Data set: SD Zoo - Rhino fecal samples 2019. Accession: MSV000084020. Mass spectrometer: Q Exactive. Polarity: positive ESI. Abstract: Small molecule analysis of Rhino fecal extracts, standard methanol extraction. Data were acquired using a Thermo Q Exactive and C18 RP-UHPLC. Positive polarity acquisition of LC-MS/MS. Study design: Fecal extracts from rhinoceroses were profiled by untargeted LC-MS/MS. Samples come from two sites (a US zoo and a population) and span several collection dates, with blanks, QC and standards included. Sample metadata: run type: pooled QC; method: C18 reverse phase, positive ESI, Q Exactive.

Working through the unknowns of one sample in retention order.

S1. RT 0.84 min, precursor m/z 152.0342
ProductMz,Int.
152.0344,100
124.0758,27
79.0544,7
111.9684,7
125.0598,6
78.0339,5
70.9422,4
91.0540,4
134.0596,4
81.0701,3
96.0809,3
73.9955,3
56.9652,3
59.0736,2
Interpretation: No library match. Formula: undetermined. Precursor loses C2H2O3 to 78.0339. Small ions: 78.0339 C5H4N+.

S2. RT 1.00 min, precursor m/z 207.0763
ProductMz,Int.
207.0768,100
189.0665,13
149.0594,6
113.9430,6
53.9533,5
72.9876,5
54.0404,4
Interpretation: Ion formula probably C10H11N2O3+.

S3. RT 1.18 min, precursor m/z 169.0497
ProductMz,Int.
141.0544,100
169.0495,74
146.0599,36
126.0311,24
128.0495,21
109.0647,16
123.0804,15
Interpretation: Ion formula probably C8H9O4+.
Chance of each structure for C8H8O4 [M+H]+: 3-methoxy-6-methylcyclohex-5-ene-1,2,4-trione, COC1C(=O)C=C(C)C(=O)C1=O, p=10%; 3-methoxy-5-methylcyclohex-5-ene-1,2,4-trione, COC1C(=O)C(=O)C=C(C)C1=O, p=4%; none of these, p=86%
Peaks: 169.0495 = C8H9O4+ (precursor); 141.0544 = C7H9O3+ (loss of CO); 126.0311 = C6H6O3+•

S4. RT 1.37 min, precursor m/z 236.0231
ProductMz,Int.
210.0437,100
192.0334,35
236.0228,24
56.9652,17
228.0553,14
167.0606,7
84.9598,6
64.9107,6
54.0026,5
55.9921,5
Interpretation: Likely calcium adduct ion: CaC9H10NO4+.

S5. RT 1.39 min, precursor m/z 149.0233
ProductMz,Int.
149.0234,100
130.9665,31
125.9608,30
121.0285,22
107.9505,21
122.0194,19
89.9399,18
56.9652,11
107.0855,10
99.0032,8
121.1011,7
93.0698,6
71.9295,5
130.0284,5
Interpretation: Likely inorganic or metal-containing ion.

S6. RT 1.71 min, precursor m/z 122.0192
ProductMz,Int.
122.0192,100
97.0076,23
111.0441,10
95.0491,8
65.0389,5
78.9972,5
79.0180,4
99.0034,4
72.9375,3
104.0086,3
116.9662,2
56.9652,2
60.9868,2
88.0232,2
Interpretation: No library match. Formula: undetermined. Precursor loses H2O to 104.0086.

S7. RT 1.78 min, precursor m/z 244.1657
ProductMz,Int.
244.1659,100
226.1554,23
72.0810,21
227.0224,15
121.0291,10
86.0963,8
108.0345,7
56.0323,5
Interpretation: Ion formula probably C11H22N3O3+. A better scan would help confirm this.
Peaks: 244.1659 = C11H22N3O3+ (precursor); 226.1554 = C11H20N3O2+ (loss of H2O); 121.0291 = C7H5O2+; 86.0963 = C5H12N+; 72.0810 = C4H10N+

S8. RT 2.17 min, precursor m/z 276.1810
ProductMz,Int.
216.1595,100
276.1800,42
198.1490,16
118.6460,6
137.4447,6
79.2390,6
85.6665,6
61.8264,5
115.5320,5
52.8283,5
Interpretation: Likely formula C13H25NO5 ([M+H]+, ion C13H26NO5+).
Peaks: 276.1800 = C13H26NO5+ (precursor); 216.1595 = C11H22NO3+ (loss of C2H4O2); 198.1490 = C11H20NO2+ (loss of C2H6O3)

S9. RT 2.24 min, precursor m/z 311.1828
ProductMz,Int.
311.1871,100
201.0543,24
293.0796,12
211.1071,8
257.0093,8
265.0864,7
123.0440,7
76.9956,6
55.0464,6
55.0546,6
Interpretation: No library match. Formula: undetermined. Small ions: 55.0546 C4H7+.

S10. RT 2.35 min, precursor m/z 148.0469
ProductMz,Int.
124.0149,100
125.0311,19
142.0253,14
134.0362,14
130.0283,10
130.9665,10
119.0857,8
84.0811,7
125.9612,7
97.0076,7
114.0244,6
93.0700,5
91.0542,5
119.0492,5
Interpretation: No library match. Formula: undetermined.

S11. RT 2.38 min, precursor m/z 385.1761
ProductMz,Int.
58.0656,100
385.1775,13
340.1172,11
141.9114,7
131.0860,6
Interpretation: Ion formula probably C21H25N2O5+.
Chance of each structure for C21H25N2O5 [M]+: COc1ccc(NC(=O)C2c3c(cc4c(c3OC)OCO4)CC[N+]2(C)C)cc1, p=12%; none of these, p=88%
Peaks: 385.1775 = C21H25N2O5+ (precursor); 340.1172 = C19H18NO5+ (loss of C2H7N); 131.0860 = C10H11+; 58.0656 = C3H8N+

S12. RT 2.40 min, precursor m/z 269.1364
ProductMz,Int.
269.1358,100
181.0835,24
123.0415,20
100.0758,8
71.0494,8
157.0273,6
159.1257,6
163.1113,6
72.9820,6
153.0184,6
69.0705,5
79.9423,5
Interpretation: Likely formula C12H22O5 ([M+Na]+, ion C12H22NaO5+). A better scan would help confirm this.
Peaks: 269.1358 = C12H22NaO5+ (precursor); 181.0835 = C8H14NaO3+ (loss of C4H8O2); 163.1113 = C11H15O+; 123.0415 = C5H8NaO2+; 71.0494 = C4H7O+; 69.0705 = C5H9+

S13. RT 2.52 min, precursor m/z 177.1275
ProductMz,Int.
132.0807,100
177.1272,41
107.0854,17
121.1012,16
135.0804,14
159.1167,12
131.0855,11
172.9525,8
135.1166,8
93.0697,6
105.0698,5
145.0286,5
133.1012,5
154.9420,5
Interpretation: Ion formula C12H17O+; adduct and structure open.

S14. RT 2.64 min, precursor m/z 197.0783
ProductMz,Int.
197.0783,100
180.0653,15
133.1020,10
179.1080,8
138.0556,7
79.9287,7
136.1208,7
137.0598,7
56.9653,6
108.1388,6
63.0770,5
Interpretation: Ion formula probably C8H14NaO4+. Another ion of the same compound would help confirm this.

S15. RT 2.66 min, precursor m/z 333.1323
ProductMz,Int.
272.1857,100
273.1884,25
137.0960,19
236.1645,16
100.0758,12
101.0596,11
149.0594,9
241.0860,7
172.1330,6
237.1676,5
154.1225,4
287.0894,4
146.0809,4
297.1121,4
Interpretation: Ion formula probably C18H21O6+. A better scan would help confirm this. Much of the strong signal is not assigned to this ion.

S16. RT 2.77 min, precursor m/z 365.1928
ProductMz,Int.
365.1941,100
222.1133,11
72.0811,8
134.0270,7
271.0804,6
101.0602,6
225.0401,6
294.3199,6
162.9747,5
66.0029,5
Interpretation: Ion formula probably C18H30NaO6+. A better scan would help confirm this.

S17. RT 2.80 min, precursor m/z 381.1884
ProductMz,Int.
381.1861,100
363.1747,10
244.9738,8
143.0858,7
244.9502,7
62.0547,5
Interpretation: Ion formula probably C18H30NaO7+. A better scan would help confirm this.

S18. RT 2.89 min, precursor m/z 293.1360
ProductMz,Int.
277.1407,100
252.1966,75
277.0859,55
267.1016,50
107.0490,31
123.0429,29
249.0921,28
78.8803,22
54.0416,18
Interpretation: Ion formula probably C14H22NaO5+. May be an in-source fragment. Much of the strong signal is not assigned to this ion.

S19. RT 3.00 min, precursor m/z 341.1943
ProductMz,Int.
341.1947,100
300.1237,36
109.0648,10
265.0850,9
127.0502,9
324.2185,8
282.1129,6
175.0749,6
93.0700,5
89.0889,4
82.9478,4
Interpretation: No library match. Formula: undetermined. Small ions: 127.0502 C5H7N2O2+, 109.0648 C7H9O+, 93.0700 C7H9+.

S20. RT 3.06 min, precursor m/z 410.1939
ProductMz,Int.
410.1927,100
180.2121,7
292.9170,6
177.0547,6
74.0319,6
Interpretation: Ion formula probably C22H29NNaO5+.

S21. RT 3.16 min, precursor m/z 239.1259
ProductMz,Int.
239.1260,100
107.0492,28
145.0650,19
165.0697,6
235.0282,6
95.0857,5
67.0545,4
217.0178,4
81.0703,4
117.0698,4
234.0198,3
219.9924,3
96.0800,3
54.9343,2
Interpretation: Ion formula probably C11H20NaO4+.
Chance of each structure for C11H20O4 [M+Na]+: Undecanedioic acid, O=C(O)CCCCCCCCCC(=O)O, p=6%; 10-Methoxy-10-oxodecanoic acid, COC(=O)CCCCCCCCC(=O)O, p=3%; Dimethyl azelate, COC(=O)CCCCCCCC(=O)OC, p=3%; none of these, p=88%
Peaks: 239.1260 = C11H20NaO4+ (precursor); 117.0698 = C9H9+; 107.0492 = C7H7O+; 95.0857 = C7H11+; 81.0703 = C6H9+; 67.0545 = C5H7+

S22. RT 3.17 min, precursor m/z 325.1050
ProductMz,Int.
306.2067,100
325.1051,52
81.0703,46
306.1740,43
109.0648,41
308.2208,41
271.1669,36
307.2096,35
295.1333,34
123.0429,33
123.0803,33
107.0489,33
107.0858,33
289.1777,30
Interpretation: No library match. Formula: undetermined. Small ions: 123.0803 C8H11O+, 109.0648 C7H9O+, 107.0858 C8H11+, 107.0489 C7H7O+, 81.0703 C6H9+.

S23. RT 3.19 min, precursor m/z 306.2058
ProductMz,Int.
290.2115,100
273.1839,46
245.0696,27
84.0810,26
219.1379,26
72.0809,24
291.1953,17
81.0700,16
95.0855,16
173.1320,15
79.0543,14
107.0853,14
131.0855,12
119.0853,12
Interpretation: Ion formula probably C18H28NO3+.
Peaks: 219.1379 = C14H19O2+ (loss of C4H9NO); 173.1320 = C13H17+; 131.0855 = C10H11+; 119.0853 = C9H11+; 107.0853 = C8H11+; 95.0855 = C7H11+; 84.0810 = C5H10N+; 81.0700 = C6H9+; 79.0543 = C6H7+; 72.0809 = C4H10N+

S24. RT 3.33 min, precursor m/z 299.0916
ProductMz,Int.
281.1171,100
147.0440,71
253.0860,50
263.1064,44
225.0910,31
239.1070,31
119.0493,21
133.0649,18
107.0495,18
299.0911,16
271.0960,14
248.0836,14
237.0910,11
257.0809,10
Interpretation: Likely calcium adduct ion: CaC12H18N3O2Na+.

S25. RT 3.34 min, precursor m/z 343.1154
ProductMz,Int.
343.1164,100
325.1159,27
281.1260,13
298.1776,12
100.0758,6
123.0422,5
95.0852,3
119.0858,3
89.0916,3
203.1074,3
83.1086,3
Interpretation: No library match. Formula: undetermined. Small ions: 119.0858 C9H11+, 100.0758 C5H10NO+, 95.0852 C7H11+.

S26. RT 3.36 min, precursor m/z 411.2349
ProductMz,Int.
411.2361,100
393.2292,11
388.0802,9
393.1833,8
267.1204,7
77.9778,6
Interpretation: Ion formula probably C20H36NaO7+. A better scan would help confirm this.

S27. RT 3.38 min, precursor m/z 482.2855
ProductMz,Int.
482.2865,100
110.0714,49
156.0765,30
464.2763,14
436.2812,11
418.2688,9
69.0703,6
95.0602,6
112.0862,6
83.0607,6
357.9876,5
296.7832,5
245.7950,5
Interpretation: Likely formula C24H39N3O7 ([M+H]+, ion C24H40N3O7+).
Peaks: 482.2865 = C24H40N3O7+ (precursor); 464.2763 = C24H38N3O6+ (loss of H2O); 436.2812 = C23H38N3O5+ (loss of CH2O2); 418.2688 = C23H36N3O4+ (loss of CH2O2 + H2O); 156.0765 = C6H10N3O2+; 112.0862 = C5H10N3+; 110.0714 = C5H8N3+; 95.0602 = C5H7N2+; 83.0607 = C4H7N2+; 69.0703 = C5H9+

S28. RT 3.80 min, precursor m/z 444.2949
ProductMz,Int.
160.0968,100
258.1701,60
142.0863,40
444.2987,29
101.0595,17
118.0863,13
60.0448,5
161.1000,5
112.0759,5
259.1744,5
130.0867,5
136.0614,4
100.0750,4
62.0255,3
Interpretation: Ion formula probably C23H42NO7+.
Peaks: 444.2987 = C23H42NO7+ (precursor); 258.1701 = C13H24NO4+; 160.0968 = C7H14NO3+; 142.0863 = C7H12NO2+; 136.0614 = C4H10NO4+; 130.0867 = C6H12NO2+; 118.0863 = C5H12NO2+; 112.0759 = C6H10NO+; 101.0595 = C5H9O2+; 60.0448 = C2H6NO+

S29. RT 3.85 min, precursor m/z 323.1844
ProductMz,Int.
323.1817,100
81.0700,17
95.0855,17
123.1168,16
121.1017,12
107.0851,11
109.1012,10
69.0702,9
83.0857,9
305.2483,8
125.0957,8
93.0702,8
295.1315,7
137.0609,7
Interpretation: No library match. Candidate ion formulas, none certain: C18H27O5+ 0.27. Small ions: 125.0957 C8H13O+, 123.1168 C9H15+, 121.1017 C9H13+, 109.1012 C8H13+, 107.0851 C8H11+, 95.0855 C7H11+, 93.0702 C7H9+, 83.0857 C6H11+, 81.0700 C6H9+, 69.0702 C5H9+.
